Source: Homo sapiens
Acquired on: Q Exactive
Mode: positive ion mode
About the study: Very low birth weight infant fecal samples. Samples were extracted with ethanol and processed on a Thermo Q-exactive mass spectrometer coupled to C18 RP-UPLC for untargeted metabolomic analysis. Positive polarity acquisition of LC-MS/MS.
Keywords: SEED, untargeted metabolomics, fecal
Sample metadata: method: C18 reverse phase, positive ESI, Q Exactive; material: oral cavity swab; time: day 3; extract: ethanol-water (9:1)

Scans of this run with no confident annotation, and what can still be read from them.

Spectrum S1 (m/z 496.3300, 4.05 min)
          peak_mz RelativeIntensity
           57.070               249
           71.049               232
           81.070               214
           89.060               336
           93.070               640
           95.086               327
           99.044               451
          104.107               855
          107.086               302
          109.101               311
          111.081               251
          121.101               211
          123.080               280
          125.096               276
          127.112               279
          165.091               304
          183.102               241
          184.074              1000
By mass alone: 127.112 C8H15O+, 111.081 C7H11O+, 109.101 C8H13+, 107.086 C8H11+, 104.107 C5H14NO+, 99.044 C5H7O2+, 95.086 C7H11+, 93.070 C7H9+, 89.060 C4H9O2+, 81.070 C6H9+, 71.049 C4H7O+, 57.070 C4H9+. Formula candidates: C24H50NO7S+, score 0.21.

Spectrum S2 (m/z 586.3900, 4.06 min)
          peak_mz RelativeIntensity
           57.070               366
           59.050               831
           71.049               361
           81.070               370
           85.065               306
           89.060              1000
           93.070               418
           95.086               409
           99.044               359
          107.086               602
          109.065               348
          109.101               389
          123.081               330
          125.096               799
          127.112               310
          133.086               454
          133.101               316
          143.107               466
By mass alone: 143.107 C8H15O2+, 133.101 C10H13+, 133.086 C6H13O3+, 127.112 C8H15O+, 109.101 C8H13+, 109.065 C7H9O+, 107.086 C8H11+, 99.044 C5H7O2+, 95.086 C7H11+, 93.070 C7H9+, 89.060 C4H9O2+, 85.065 C5H9O+, 81.070 C6H9+, 71.049 C4H7O+, 59.050 C3H7O+, 57.070 C4H9+.

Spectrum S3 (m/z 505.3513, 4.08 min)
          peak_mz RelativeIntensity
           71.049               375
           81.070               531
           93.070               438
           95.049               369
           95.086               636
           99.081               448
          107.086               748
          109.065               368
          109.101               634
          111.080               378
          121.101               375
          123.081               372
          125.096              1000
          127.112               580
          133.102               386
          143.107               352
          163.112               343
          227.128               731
Formula candidates: C30H49O6+, score 0.64. The first would be C30H48O6 as [M+H]+. If C30H49O6+: fragments: 227.128 C12H19O4+, 163.112 C11H15O+, 143.107 C8H15O2+, 133.102 C10H13+, 127.112 C8H15O+, 111.080 C7H11O+, 109.101 C8H13+, 109.065 C7H9O+, 107.086 C8H11+, 99.081 C6H11O+, 95.086 C7H11+, 95.049 C6H7O+, 93.070 C7H9+, 81.070 C6H9+, 71.049 C4H7O+. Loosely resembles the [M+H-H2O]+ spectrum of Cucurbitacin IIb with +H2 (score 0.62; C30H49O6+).

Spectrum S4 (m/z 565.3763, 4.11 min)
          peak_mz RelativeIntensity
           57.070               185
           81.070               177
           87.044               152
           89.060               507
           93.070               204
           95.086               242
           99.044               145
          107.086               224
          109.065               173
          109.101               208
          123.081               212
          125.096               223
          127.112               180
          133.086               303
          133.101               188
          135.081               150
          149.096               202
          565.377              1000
By mass alone: 133.101 C10H13+, 133.086 C6H13O3+, 127.112 C8H15O+, 109.101 C8H13+, 109.065 C7H9O+, 107.086 C8H11+, 99.044 C5H7O2+, 95.086 C7H11+, 93.070 C7H9+, 89.060 C4H9O2+, 87.044 C4H7O2+, 81.070 C6H9+, 57.070 C4H9+.

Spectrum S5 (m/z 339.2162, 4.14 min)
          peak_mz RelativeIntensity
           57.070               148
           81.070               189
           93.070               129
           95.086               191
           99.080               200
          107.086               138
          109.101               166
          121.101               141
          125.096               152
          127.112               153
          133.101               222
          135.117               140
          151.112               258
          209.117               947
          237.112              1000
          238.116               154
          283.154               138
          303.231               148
Ion formula probably C19H31O5+. Estimated probability 0.84.
Assigned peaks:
  57.070 = C4H9+
  81.070 = C6H9+
  93.070 = C7H9+
  95.086 = C7H11+
  99.080 = C6H11O+
  107.086 = C8H11+
  109.101 = C8H13+
  127.112 = C8H15O+
  133.101 = C10H13+
  135.117 = C10H15+
  151.112 = C10H15O+
  209.117 = C12H17O3+
  237.112 = C13H17O4+
  283.154 = C15H23O5+ (loss of C4H8)

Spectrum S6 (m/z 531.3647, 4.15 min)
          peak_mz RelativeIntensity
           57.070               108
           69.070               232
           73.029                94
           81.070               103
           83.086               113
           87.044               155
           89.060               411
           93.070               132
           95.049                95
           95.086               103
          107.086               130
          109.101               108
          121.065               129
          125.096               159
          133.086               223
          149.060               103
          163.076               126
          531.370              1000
By mass alone: 133.086 C6H13O3+, 121.065 C8H9O+, 109.101 C8H13+, 107.086 C8H11+, 95.086 C7H11+, 95.049 C6H7O+, 93.070 C7H9+, 89.060 C4H9O2+, 87.044 C4H7O2+, 83.086 C6H11+, 81.070 C6H9+, 73.029 C3H5O2+, 69.070 C5H9+, 57.070 C4H9+. Formula candidates: C27H51N2O8+, score 0.47.

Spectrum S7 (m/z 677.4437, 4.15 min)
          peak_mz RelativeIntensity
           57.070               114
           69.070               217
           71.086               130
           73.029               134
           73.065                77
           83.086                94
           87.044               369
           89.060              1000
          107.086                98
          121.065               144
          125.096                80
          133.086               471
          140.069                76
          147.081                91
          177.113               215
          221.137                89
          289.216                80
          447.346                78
By mass alone: 133.086 C6H13O3+, 121.065 C8H9O+, 107.086 C8H11+, 89.060 C4H9O2+, 87.044 C4H7O2+, 83.086 C6H11+, 73.065 C4H9O+, 73.029 C3H5O2+, 71.086 C5H11+, 69.070 C5H9+, 57.070 C4H9+.

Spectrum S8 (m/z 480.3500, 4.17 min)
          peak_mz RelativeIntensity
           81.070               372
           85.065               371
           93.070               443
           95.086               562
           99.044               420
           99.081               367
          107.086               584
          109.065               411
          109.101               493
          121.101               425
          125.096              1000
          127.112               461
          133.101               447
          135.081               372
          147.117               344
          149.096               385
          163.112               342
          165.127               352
By mass alone: 165.127 C11H17O+, 163.112 C11H15O+, 147.117 C11H15+, 133.101 C10H13+, 127.112 C8H15O+, 109.101 C8H13+, 109.065 C7H9O+, 107.086 C8H11+, 99.081 C6H11O+, 99.044 C5H7O2+, 95.086 C7H11+, 93.070 C7H9+, 85.065 C5H9O+, 81.070 C6H9+. Formula candidates: C28H50NO3S+, score 0.38.

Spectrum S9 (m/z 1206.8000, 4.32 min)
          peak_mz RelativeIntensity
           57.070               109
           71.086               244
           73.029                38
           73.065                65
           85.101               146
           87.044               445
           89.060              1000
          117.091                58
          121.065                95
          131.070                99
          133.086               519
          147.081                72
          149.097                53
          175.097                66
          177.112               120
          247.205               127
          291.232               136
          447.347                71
[M+NH4]+ of C59H112O23, probably CCCCCCCCCc1ccc(OCCOCCOCCOCCOCCOCCOCCOCCOCCOCCOCCOCCOCCOCCOCCOCCOCCOCCOCCOCCOCCOCCO)cc1. Estimated probability 0.70.
Assigned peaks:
  57.070 = C4H9+ from *CCCC
  71.086 = C5H11+ from *CCCCC
  73.065 = C4H9O+
  85.101 = C6H13+ from *CCCCCC
  87.044 = C4H7O2+
  89.060 = C4H9O2+ from *CCOCCO
  117.091 = C6H13O2+
  121.065 = C8H9O+
  131.070 = C6H11O3+
  133.086 = C6H13O3+ from *CCOCCOCCO
  147.081 = C10H11O+
  175.097 = C8H15O4+
  177.112 = C8H17O4+ from *CCOCCOCCOCCO
  247.205 = C17H27O+ from *CCOc1ccc(CCCCCCCCC)cc1
  291.232 = C19H31O2+ from *CCOCCOc1ccc(CCCCCCCCC)cc1
  447.347 = C28H47O4+
Possible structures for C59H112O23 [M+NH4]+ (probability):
  CCCCCCCCCc1ccc(OCCOCCOCCOCCOCCOCCOCCOCCOCCOCCOCCOCCOCCOCCOCCOCCOCCOCCOCCOCCOCCOCCO)cc1, p=0.70
  none of these, p=0.30

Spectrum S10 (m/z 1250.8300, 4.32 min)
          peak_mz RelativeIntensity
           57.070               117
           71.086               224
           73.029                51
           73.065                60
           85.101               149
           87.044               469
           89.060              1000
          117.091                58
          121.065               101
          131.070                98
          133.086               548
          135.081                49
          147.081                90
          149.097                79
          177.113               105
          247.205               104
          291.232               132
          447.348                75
By mass alone: 133.086 C6H13O3+, 131.070 C6H11O3+, 121.065 C8H9O+, 117.091 C6H13O2+, 89.060 C4H9O2+, 87.044 C4H7O2+, 85.101 C6H13+, 73.065 C4H9O+, 73.029 C3H5O2+, 71.086 C5H11+, 57.070 C4H9+.

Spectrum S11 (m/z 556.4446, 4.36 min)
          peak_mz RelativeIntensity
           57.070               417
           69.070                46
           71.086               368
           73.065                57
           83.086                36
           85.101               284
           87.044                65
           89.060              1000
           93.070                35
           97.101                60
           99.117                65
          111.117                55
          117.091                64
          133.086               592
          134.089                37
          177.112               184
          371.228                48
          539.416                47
Likely Octaethylene glycol monododecyl ether, CCCCCCCCCCCCOCCOCCOCCOCCOCCOCCOCCOCCO or a close isomer (C28H58O9, [M+NH4]+). Class: Organooxygen compounds. Estimated probability 0.74.
Assigned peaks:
  57.070 = C4H9+
  69.070 = C5H9+
  71.086 = C5H11+
  73.065 = C4H9O+
  85.101 = C6H13+
  87.044 = C4H7O2+
  89.060 = C4H9O2+
  97.101 = C7H13+
  99.117 = C7H15+
  111.117 = C8H15+
  117.091 = C6H13O2+
  133.086 = C6H13O3+
  177.112 = C8H17O4+
  371.228 = C16H35O9+
  539.416 = C28H59O9+ (loss of NH3)
Possible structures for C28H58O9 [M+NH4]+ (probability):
  Octaethylene glycol monododecyl ether, CCCCCCCCCCCCOCCOCCOCCOCCOCCOCCOCCOCCO, p=0.74
  none of these, p=0.26

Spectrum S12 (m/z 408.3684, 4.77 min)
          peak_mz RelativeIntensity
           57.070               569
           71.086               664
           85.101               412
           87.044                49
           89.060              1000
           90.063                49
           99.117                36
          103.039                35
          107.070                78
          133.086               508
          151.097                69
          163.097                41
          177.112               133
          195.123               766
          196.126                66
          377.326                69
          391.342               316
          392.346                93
Tentatively 2-[2-[2-(2-tetradecoxyethoxy)ethoxy]ethoxy]ethanol, CCCCCCCCCCCCCCOCCOCCOCCOCCO or a related isomer (C22H46O5, [M+NH4]+). Class: Organooxygen compounds. Estimated probability 0.69.
Assigned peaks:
  57.070 = C4H9+
  71.086 = C5H11+
  85.101 = C6H13+
  87.044 = C4H7O2+
  107.070 = C4H11O3+
  151.097 = C6H15O4+
  163.097 = C7H15O4+
  195.123 = C8H19O5+
  377.326 = C21H45O5+ (loss of CH5N)
  391.342 = C22H47O5+ (loss of NH3)
Possible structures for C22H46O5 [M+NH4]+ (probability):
  2-[2-[2-(2-tetradecoxyethoxy)ethoxy]ethoxy]ethanol, CCCCCCCCCCCCCCOCCOCCOCCOCCO, p=0.69
  none of these, p=0.31

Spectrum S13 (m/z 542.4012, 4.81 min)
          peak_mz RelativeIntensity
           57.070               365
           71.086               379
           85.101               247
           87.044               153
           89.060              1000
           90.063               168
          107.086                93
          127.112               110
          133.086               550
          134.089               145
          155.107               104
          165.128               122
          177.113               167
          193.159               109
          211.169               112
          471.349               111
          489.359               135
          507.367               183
By mass alone: 165.128 C11H17O+, 155.107 C9H15O2+, 133.086 C6H13O3+, 127.112 C8H15O+, 107.086 C8H11+, 89.060 C4H9O2+, 87.044 C4H7O2+, 85.101 C6H13+, 71.086 C5H11+, 57.070 C4H9+.

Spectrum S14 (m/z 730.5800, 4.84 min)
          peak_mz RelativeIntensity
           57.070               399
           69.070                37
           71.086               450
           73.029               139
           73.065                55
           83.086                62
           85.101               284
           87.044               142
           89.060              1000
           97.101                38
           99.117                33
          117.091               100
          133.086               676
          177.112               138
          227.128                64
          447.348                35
By mass alone: 133.086 C6H13O3+, 117.091 C6H13O2+, 89.060 C4H9O2+, 87.044 C4H7O2+, 85.101 C6H13+, 83.086 C6H11+, 73.065 C4H9O+, 73.029 C3H5O2+, 71.086 C5H11+, 57.070 C4H9+. Formula candidates: C41H80NO9+, score 0.21.

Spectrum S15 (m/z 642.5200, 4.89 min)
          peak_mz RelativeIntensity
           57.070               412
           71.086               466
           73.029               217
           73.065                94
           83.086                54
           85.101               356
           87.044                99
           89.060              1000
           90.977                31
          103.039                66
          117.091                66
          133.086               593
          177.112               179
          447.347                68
By mass alone: 133.086 C6H13O3+, 117.091 C6H13O2+, 103.039 C4H7O3+, 89.060 C4H9O2+, 87.044 C4H7O2+, 85.101 C6H13+, 83.086 C6H11+, 73.065 C4H9O+, 73.029 C3H5O2+, 71.086 C5H11+, 57.070 C4H9+.

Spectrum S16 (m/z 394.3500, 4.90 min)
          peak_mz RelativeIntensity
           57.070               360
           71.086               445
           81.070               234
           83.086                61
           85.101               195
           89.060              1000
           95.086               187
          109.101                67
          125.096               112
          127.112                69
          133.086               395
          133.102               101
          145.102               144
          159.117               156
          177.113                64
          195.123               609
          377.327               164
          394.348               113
By mass alone: 159.117 C12H15+, 145.102 C11H13+, 133.102 C10H13+, 133.086 C6H13O3+, 109.101 C8H13+, 95.086 C7H11+, 89.060 C4H9O2+, 85.101 C6H13+, 83.086 C6H11+, 81.070 C6H9+, 71.086 C5H11+, 57.070 C4H9+.

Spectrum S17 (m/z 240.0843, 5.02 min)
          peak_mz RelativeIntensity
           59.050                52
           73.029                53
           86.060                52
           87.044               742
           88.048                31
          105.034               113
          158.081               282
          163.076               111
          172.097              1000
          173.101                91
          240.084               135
By mass alone: 172.097 C8H14NO3+, 158.081 C7H12NO3+, 87.044 C4H7O2+, 86.060 C4H8NO+, 73.029 C3H5O2+, 59.050 C3H7O+. Formula candidates: C9H15NNaO5+, score 0.10.

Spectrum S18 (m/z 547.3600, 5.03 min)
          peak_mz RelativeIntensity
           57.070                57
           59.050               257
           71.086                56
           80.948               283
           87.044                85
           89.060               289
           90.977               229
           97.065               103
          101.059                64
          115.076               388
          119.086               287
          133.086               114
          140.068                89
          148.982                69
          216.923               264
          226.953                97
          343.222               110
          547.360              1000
Ion formula probably C30H52NaO7+. This ion alone may not settle the call. Estimated probability 0.61.
Assigned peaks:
  57.070 = C4H9+
  59.050 = C3H7O+
  71.086 = C5H11+
  87.044 = C4H7O2+
  97.065 = C6H9O+
  101.059 = C5H9O2+
  115.076 = C6H11O2+
  119.086 = C9H11+
  547.360 = precursor

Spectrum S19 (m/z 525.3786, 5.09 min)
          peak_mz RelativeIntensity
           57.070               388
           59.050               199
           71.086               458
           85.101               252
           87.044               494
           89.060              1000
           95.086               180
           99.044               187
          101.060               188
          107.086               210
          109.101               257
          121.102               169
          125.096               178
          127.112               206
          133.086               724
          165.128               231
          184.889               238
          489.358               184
Ion formula probably C30H53O7+. Estimated probability 0.60.
Assigned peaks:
  57.070 = C4H9+
  59.050 = C3H7O+
  71.086 = C5H11+
  85.101 = C6H13+
  87.044 = C4H7O2+
  95.086 = C7H11+
  99.044 = C5H7O2+
  101.060 = C5H9O2+
  107.086 = C8H11+
  109.101 = C8H13+
  127.112 = C8H15O+
  165.128 = C11H17O+
  489.358 = C30H49O5+ (loss of 2 H2O)

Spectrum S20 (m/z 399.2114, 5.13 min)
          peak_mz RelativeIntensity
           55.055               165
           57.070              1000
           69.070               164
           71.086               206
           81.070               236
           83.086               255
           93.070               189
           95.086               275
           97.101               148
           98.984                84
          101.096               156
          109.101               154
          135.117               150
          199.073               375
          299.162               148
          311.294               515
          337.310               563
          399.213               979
By mass alone: 135.117 C10H15+, 109.101 C8H13+, 101.096 C6H13O+, 97.101 C7H13+, 95.086 C7H11+, 93.070 C7H9+, 83.086 C6H11+, 81.070 C6H9+, 71.086 C5H11+, 69.070 C5H9+, 57.070 C4H9+, 55.055 C4H7+.

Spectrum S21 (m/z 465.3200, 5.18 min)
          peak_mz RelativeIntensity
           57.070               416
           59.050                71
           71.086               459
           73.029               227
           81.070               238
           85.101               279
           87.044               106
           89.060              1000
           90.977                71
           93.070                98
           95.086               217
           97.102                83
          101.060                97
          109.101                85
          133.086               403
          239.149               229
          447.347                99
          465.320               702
By mass alone: 133.086 C6H13O3+, 109.101 C8H13+, 101.060 C5H9O2+, 97.102 C7H13+, 95.086 C7H11+, 93.070 C7H9+, 89.060 C4H9O2+, 87.044 C4H7O2+, 85.101 C6H13+, 81.070 C6H9+, 73.029 C3H5O2+, 71.086 C5H11+, 59.050 C3H7O+, 57.070 C4H9+. Formula candidates: C27H45O6+, score 0.41.

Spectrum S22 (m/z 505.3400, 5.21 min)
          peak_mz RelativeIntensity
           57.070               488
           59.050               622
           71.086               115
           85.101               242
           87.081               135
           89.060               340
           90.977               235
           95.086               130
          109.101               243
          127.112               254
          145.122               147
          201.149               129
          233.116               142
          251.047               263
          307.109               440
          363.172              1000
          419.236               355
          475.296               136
By mass alone: 145.122 C8H17O2+, 127.112 C8H15O+, 109.101 C8H13+, 95.086 C7H11+, 89.060 C4H9O2+, 87.081 C5H11O+, 85.101 C6H13+, 71.086 C5H11+, 59.050 C3H7O+, 57.070 C4H9+.

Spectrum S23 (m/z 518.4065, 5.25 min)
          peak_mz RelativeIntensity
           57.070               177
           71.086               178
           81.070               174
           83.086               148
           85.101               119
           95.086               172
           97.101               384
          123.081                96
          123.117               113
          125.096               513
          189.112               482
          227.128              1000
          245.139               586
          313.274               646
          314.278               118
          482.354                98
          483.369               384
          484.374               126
Ion formula probably C28H56NO7+.
Assigned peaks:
  57.070 = C4H9+
  71.086 = C5H11+
  81.070 = C6H9+
  83.086 = C6H11+
  85.101 = C6H13+
  95.086 = C7H11+
  97.101 = C7H13+
  123.117 = C9H15+
  189.112 = C9H17O4+
  227.128 = C12H19O4+
  245.139 = C12H21O5+
  313.274 = C19H37O3+
  483.369 = C28H51O6+ (loss of H2O + NH3)

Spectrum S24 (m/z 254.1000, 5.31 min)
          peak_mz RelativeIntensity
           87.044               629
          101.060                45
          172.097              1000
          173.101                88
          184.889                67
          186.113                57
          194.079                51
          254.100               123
Tentatively 2-[acetyl(2-acetyloxyethyl)amino]ethyl acetate, CC(=O)OCCN(CCOC(C)=O)C(C)=O (C10H17NO5, [M+Na]+). Class: Carboxylic acids and derivatives. Estimated probability 0.65.
Assigned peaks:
  87.044 = C4H7O2+
  101.060 = C5H9O2+
  172.097 = C8H14NO3+ (loss of C2H3NaO2)
  186.113 = C9H16NO3+ (loss of CHNaO2)
  194.079 = C8H13NNaO3+ (loss of C2H4O2)
  254.100 = precursor
Possible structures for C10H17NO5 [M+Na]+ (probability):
  2-[acetyl(2-acetyloxyethyl)amino]ethyl acetate, CC(=O)OCCN(CCOC(C)=O)C(C)=O, p=0.65
  none of these, p=0.35

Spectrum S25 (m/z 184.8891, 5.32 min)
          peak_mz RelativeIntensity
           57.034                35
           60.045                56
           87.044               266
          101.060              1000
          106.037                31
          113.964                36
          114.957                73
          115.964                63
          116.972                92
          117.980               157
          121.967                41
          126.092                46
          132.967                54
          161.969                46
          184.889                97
Unknown.
